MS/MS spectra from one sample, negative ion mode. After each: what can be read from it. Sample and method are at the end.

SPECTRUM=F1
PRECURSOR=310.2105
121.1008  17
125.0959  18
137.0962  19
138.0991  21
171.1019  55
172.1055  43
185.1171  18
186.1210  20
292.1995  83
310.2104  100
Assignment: Neutral losses: H2O to 292.1995. No confident formula. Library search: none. CE 27.5.

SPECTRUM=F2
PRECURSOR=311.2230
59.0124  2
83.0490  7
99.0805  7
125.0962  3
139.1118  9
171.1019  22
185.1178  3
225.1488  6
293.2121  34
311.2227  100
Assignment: Tentative composition C18H31O4-. This spectrum alone may not be enough to confirm it. CE 27.5.

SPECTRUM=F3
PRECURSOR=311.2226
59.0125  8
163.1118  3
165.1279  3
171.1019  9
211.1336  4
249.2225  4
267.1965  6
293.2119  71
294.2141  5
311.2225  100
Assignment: Tentative composition C18H31O4-. This spectrum alone may not be enough to confirm it. (p = 0.71). CE 27.5.
Fragment ions: 311.2225: C18H31O4- (precursor); 293.2119: C18H29O3- loss of H2O; 267.1965: C16H27O3- loss of C2H4O; 249.2225: C17H29O- loss of CH2O3; 211.1336: C12H19O3-; 165.1279: C11H17O-

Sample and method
Study organism: Morus alba
Acquired on: Q Exactive
Dataset: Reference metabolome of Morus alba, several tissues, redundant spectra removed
